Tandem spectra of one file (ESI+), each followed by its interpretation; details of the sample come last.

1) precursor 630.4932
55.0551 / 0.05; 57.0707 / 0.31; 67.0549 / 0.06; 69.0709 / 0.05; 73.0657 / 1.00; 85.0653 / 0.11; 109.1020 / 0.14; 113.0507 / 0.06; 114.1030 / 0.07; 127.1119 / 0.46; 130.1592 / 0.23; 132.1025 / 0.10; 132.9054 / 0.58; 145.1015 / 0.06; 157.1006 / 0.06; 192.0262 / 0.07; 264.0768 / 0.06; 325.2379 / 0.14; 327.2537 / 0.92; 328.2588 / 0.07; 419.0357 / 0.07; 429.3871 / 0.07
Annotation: By mass alone: 145.1015 C11H13+, 130.1592 C8H20N+, 109.1020 C8H13+, 73.0657 C4H9O+, 67.0549 C5H7+, 57.0707 C4H9+, 55.0551 C4H7+. No formula scored well. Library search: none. Elutes at 352 s.

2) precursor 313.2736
57.0344 / 0.06 C3H5O+; 57.0707 / 0.43 C4H9+; 67.0549 / 0.08 C5H7+; 69.0706 / 0.26 C5H9+; 71.0864 / 0.46 C5H11+; 72.0814 / 0.15; 81.0705 / 0.24 C6H9+; 83.0861 / 0.22 C6H11+; 85.1017 / 0.20 C6H13+; 90.0919 / 0.17; 91.9356 / 0.07; 95.0860 / 0.39 C7H11+; 97.1017 / 0.17 C7H13+; 109.1016 / 0.30 C8H13+; 121.1022 / 0.05 C9H13+ (loss of C10H24O3); 135.1184 / 0.04 C10H15+ (loss of C9H22O3); 220.1248 / 0.08; 235.1479 / 0.09; 271.2262 / 0.23; 279.2327 / 0.09 C18H31O2+ (loss of CH6O); 297.2430 / 0.30 C18H33O3+ (loss of CH4); 313.2739 / 1.00 C19H37O3+ (precursor)
Annotation: Likely the lipid MG 16:0 (C19H38O4, [M+H-H2O]+). Elutes at 90 s.

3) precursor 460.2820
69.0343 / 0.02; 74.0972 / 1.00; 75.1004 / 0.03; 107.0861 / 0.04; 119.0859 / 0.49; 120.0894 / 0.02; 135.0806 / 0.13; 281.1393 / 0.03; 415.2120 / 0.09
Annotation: Ranked ion formulas (unconfirmed): C23H43NO6P+ (88% of fragment height). If right, neutral C23H42NO6P, [M+H]+. Under C23H43NO6P+: assigned ions: 135.0806 C9H11O+, 119.0859 C9H11+, 74.0972 C4H12N+. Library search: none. Elutes at 54 s.

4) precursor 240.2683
55.0550 / 0.11 C4H7+ (loss of C12H27N); 57.0706 / 0.07 C4H9+ (loss of C12H25N); 69.0707 / 0.25 C5H9+ (loss of C11H25N); 71.0862 / 0.07 C5H11+ (loss of C11H23N); 72.0813 / 0.03 C4H10N+ (loss of C12H24); 83.0861 / 0.23 C6H11+ (loss of C10H23N); 85.1018 / 0.02 C6H13+ (loss of C10H21N); 90.9769 / 0.03; 95.0860 / 0.02 C7H11+ (loss of C9H23N); 97.1020 / 0.16 C7H13+ (loss of C9H21N); 98.9760 / 0.22; 100.1125 / 0.09 C6H14N+ (loss of C10H20); 104.9930 / 0.07; 111.1171 / 0.04 C8H15+ (loss of C8H19N); 116.9863 / 0.09; 126.1279 / 0.07 C8H16N+ (loss of C8H18); 134.9968 / 0.03; 167.1542 / 0.09; 169.1700 / 0.03; 198.1854 / 0.32; 199.1891 / 0.17; 240.2682 / 1.00 C16H34N+ (precursor)
Annotation: C16H34N+; most likely C16H33N as [M+H]+. No structure assigned. Elutes at 371 s.
Ranked candidates for C16H33N [M+H]+: 2-decyl-6-methylpiperidine, CCCCCCCCCCC1CCCC(C)N1 0.14; N-methylpentadec-14-en-1-amine, C=CCCCCCCCCCCCCCNC 0.04; 2-undecylpiperidine, CCCCCCCCCCCC1CCCCN1 0.03; not listed 0.79

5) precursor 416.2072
59.0632 / 0.14; 74.0956 / 0.13; 88.1111 / 0.08; 119.0841 / 0.68; 120.0874 / 0.14; 123.1152 / 0.09; 151.0754 / 0.51 C9H11O2+; 158.0724 / 0.10; 165.0910 / 0.14 C10H13O2+; 174.0676 / 0.17 C11H10O2+•; 189.0911 / 0.52 C12H13O2+; 202.1073 / 0.09 C9H16NO4+; 216.1228 / 0.15 C10H18NO4+; 264.1137 / 0.08; 281.1177 / 0.10 C18H17O3+ (loss of C5H13NO3); 295.1326 / 0.12 C19H19O3+ (loss of C4H11NO3); 296.1405 / 0.27 C19H20O3+•; 312.1354 / 0.07; 327.1590 / 1.00 C20H23O4+ (loss of C3H7NO2); 328.1622 / 0.18; 341.1746 / 0.12 C21H25O4+ (loss of C2H5NO2); 384.1806 / 0.25 C22H26NO5+ (loss of CH4O)
Annotation: Best ion formula, uncertain: C23H30NO6+. Elutes at 48 s.
Ranked candidates for C23H29NO6 [M+H]+: CCOC(=O)N1CCc2cc(OC)c(OC)cc2C1Cc1ccc(OC)c(OC)c1 0.17; COC(=O)N(C)CCc1cc(OC)c(OC)cc1C=Cc1ccc(OC)c(OC)c1 0.16; COc1ccc(CC2c3cc(OC)c(OC)cc3CCN2CCC(=O)O)cc1OC 0.11; not listed 0.56

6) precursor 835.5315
59.0501 / 0.03; 67.0551 / 0.27 C5H7+; 69.0708 / 0.11 C5H9+; 71.0863 / 0.14 C5H11+; 79.0547 / 0.04; 81.0706 / 0.31 C6H9+; 83.0863 / 0.09 C6H11+; 85.1018 / 0.09 C6H13+; 86.0971 / 0.05; 91.0548 / 0.02; 93.0704 / 0.05 C7H9+; 95.0863 / 0.25 C7H11+; 97.1017 / 0.03; 109.1016 / 0.17 C8H13+; 121.1014 / 0.03; 123.1174 / 0.08 C9H15+; 146.9818 / 0.02; 184.0735 / 0.12 C9H12O4+•; 239.2384 / 0.02; 575.5044 / 1.00 C37H67O4+; 576.5075 / 0.28; 752.5215 / 0.03
Annotation: C43H80O13P+; most likely C43H79O13P as [M+H]+. No structure assigned. Likely class: Glycerophospholipids. Elutes at 360 s.

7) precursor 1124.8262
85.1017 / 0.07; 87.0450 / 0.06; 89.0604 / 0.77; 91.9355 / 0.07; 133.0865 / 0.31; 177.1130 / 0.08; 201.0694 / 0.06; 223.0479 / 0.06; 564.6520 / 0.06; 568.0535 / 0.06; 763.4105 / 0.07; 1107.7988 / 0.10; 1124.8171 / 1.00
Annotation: By mass alone: 89.0604 C4H9O2+, 87.0450 C4H7O2+, 85.1017 C6H13+. No formula scored well. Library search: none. Elutes at 212 s.

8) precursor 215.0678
53.0395 / 0.07 C4H5+ (loss of C2H11O6P); 57.0707 / 0.05 C4H9+ (loss of C2H7O6P); 71.0499 / 0.29 C4H7O+ (loss of C2H9O5P); 72.0816 / 0.05; 77.0392 / 0.13 C6H5+ (loss of H11O6P); 78.9950 / 0.04; 83.0498 / 0.17 C5H7O+ (loss of CH9O5P); 95.0497 / 0.29 C6H7O+ (loss of H9O5P); 96.0532 / 0.03; 97.0055 / 0.94 CH6O3P+ (loss of C5H10O3); 101.0602 / 0.14 C5H9O2+ (loss of CH7O4P); 105.0452 / 0.23; 106.0485 / 0.03; 119.0706 / 0.18 C5H11O3+ (loss of CH5O3P); 137.0811 / 0.04; 141.0006 / 1.00; 142.0041 / 0.12; 142.9963 / 0.05; 158.0271 / 0.46; 159.0308 / 0.06; 160.0228 / 0.03; 168.0770 / 0.03
Annotation: C6H16O6P+; most likely C6H15O6P as [M+H]+. No structure assigned. Likely class: Organic phosphonic acids and derivatives. Elutes at 46 s.
Ranked candidates for C6H15O6P [M+H]+: CP(=O)(O)OCC(CO)(CO)CO (in silico) 0.19; CC(O)(CO)C(O)COP(C)(=O)O 0.03; not listed 0.78

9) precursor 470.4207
57.0707 / 0.04 C4H9+; 59.0613 / 0.23; 71.0863 / 0.03; 85.1020 / 0.04; 88.0764 / 0.10 C4H10NO+; 88.1128 / 0.11 C5H14N+; 101.0605 / 0.03; 106.0870 / 0.04; 111.0441 / 0.03; 129.0550 / 0.03; 226.2167 / 0.03; 227.2009 / 0.09 C14H27O2+; 270.2428 / 1.00 C16H32NO2+; 271.2462 / 0.11; 288.2546 / 0.03
Annotation: Tentatively 2-[dodecanoyl(2-hydroxyethyl)amino]ethyl dodecanoate, CCCCCCCCCCCC(=O)OCCN(CCO)C(=O)CCCCCCCCCCC or a related isomer (C28H55NO4, [M+H]+). Likely class: Fatty Acyls. Elutes at 268 s.
Ranked candidates for C28H55NO4 [M+H]+: 2-[dodecanoyl(2-hydroxyethyl)amino]ethyl dodecanoate, CCCCCCCCCCCC(=O)OCCN(CCO)C(=O)CCCCCCCCCCC 0.65; not listed 0.35

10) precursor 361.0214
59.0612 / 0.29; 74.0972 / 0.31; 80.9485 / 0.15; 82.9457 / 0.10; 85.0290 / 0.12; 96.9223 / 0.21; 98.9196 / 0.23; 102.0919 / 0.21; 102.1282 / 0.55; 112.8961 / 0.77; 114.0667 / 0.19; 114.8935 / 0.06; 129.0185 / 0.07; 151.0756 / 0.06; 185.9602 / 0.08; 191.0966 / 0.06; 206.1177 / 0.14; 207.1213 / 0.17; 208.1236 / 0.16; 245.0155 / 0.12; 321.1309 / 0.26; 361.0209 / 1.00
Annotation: By mass alone: 102.1282 C6H16N+, 85.0290 C4H5O2+, 74.0972 C4H12N+, 59.0612 C2H7N2+. No formula scored well. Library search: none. Elutes at 42 s.

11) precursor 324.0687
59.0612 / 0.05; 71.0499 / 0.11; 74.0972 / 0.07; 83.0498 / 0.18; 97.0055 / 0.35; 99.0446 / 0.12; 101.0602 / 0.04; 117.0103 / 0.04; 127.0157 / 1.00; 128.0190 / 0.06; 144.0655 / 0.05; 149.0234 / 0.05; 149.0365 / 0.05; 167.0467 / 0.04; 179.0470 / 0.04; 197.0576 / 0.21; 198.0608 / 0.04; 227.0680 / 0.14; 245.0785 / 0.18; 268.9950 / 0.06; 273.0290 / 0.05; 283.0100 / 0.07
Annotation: By mass alone: 144.0655 C6H10NO3+, 83.0498 C5H7O+, 74.0972 C4H12N+, 71.0499 C4H7O+. Ranked ion formulas (unconfirmed): C12H15NNaO8+ (77% of fragment height). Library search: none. Elutes at 45 s.

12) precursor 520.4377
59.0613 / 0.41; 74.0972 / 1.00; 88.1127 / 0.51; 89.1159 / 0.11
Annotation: By mass alone: 88.1127 C5H14N+, 74.0972 C4H12N+, 59.0613 C2H7N2+. No formula scored well. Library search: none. Elutes at 324 s.

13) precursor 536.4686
55.0550 / 0.02; 59.0613 / 0.13; 60.0816 / 0.14 C3H10N+; 69.0706 / 0.08 C5H9+; 74.0970 / 0.03; 81.0706 / 0.05 C6H9+; 83.0862 / 0.08 C6H11+; 85.0291 / 1.00 C4H5O2+; 86.0328 / 0.03; 88.1127 / 0.67 C5H14N+; 89.1163 / 0.16; 91.9289 / 0.02; 95.0863 / 0.03; 97.1018 / 0.05 C7H13+; 144.1018 / 0.03; 198.0592 / 0.02; 360.1954 / 0.02; 491.5381 / 0.03; 536.4683 / 0.94 C33H62NO4+ (precursor)
Annotation: Likely the lipid CAR 26:2 (C33H61NO4, [M+H]+). Elutes at 252 s.

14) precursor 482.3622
57.0708 / 0.02; 60.0816 / 0.06 C3H10N+; 71.0864 / 0.03; 86.0971 / 0.17 C5H12N+; 89.0603 / 0.45; 104.1075 / 1.00 C5H14NO+; 105.1106 / 0.03; 125.0001 / 0.11 C2H6O4P+; 133.0862 / 0.22; 177.1123 / 0.06; 184.0735 / 0.19 C5H15NO4P+; 283.1753 / 0.38; 284.1778 / 0.02; 315.1274 / 0.03; 340.2928 / 0.04; 465.3801 / 0.02; 482.3598 / 0.35 C24H53NO6P+ (precursor)
Annotation: A weak lead: LPC O-16:0, C24H52NO6P, [M+H]+. Elutes at 103 s.

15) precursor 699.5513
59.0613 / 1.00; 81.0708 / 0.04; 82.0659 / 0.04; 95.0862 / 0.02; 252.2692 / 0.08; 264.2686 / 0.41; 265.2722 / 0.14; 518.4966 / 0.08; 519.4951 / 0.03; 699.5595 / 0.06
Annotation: By mass alone: 59.0613 C2H7N2+. Ranked ion formulas (unconfirmed): C39H75N2O8+ (89% of fragment height). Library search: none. Elutes at 421 s.

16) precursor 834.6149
86.0970 / 0.06; 87.0447 / 0.15 C4H7O2+; 89.0603 / 1.00 C4H9O2+; 104.1076 / 0.20; 124.9996 / 0.02; 133.0861 / 0.51 C6H13O3+; 177.1118 / 0.15; 184.0735 / 0.27 C9H12O4+•; 459.2510 / 0.02; 635.3844 / 0.29 C28H59O15+ (loss of C13H29N); 636.3882 / 0.02; 804.7344 / 0.05; 834.6133 / 0.28 C41H88NO15+ (precursor)
Annotation: Best ion formula, uncertain: C41H88NO15+. A better scan would help confirm this. Elutes at 90 s.

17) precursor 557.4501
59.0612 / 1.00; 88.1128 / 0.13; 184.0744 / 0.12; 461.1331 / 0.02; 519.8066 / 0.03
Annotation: By mass alone: 88.1128 C5H14N+, 59.0612 C2H7N2+. Ranked ion formulas (unconfirmed): C31H61N2O6+ (76% of fragment height). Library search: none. Elutes at 374 s.

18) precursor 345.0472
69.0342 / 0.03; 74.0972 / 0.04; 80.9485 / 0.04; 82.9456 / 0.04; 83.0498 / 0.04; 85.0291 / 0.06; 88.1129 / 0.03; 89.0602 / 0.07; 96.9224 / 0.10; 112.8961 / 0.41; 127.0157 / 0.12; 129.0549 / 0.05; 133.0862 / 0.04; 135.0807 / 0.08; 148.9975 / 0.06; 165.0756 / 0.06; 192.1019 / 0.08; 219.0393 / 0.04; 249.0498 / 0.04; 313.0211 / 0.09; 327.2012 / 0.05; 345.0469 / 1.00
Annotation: Neutral losses: CH4O to 313.0211. By mass alone: 89.0602 C4H9O2+, 88.1129 C5H14N+, 85.0291 C4H5O2+, 83.0498 C5H7O+, 74.0972 C4H12N+, 69.0342 C4H5O+. No formula scored well. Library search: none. Elutes at 43 s.

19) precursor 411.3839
57.0707 / 0.05 C4H9+; 59.0612 / 0.18; 67.0550 / 0.19 C5H7+; 69.0707 / 0.02; 74.0972 / 0.11; 81.0706 / 0.06 C6H9+; 109.1017 / 1.00 C8H13+; 110.1051 / 0.06; 127.1120 / 0.08 C8H15O+
Annotation: C26H51O3+; most likely C26H50O3 as [M+H]+. No structure assigned. Likely class: Fatty Acyls. Elutes at 263 s.

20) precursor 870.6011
86.0971 / 0.22 C5H12N+; 125.0001 / 0.12 C2H6O4P+; 146.9817 / 0.04; 184.0736 / 1.00 C5H15NO4P+; 802.5358 / 0.05; 870.6027 / 0.12 C51H85NO8P+ (precursor)
Annotation: Best ion formula, uncertain: C51H85NO8P+. Elutes at 335 s.

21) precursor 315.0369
59.0612 / 0.19; 60.0816 / 0.08; 69.0343 / 0.02; 69.0707 / 0.03; 74.0972 / 0.02; 85.0291 / 1.00 C4H5O2+; 86.0324 / 0.08; 102.0918 / 0.05; 107.0861 / 0.02; 118.9871 / 0.05 CH5NaO3P+ (loss of C6H13O5P); 129.0549 / 0.02; 133.0651 / 0.15; 135.0807 / 0.04; 144.1022 / 0.02; 182.0424 / 0.02; 219.0397 / 0.04; 255.1588 / 0.06; 283.0102 / 0.07 C6H14NaO7P2+ (loss of CH4O); 315.0363 / 0.53 C7H18NaO8P2+ (precursor)
Annotation: C7H18NaO8P2+; most likely C7H18O8P2 as [M+Na]+. No structure assigned. A better scan would help confirm this. Elutes at 46 s.
Ranked candidates for C7H18O8P2 [M+Na]+: CP(=O)(O)OCC(CO)(CO)COP(C)(=O)O 0.26; not listed 0.74

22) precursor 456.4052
57.0708 / 0.06 C4H9+; 59.0612 / 0.41; 60.0817 / 0.06 C3H10N+; 71.0862 / 0.07 C5H11+; 74.0971 / 0.04; 85.0291 / 1.00 C4H5O2+; 85.1018 / 0.04; 88.1127 / 0.15 C5H14N+; 129.0553 / 0.04; 147.0663 / 0.04 C6H11O4+; 147.9563 / 0.03; 274.1679 / 0.03; 345.1603 / 0.03; 359.0388 / 0.06; 396.9896 / 0.05; 401.2236 / 0.04; 456.4048 / 0.64 C27H54NO4+ (precursor)
Annotation: Best ion formula, uncertain: C27H54NO4+. Elutes at 180 s.

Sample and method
Species: Homo sapiens
Run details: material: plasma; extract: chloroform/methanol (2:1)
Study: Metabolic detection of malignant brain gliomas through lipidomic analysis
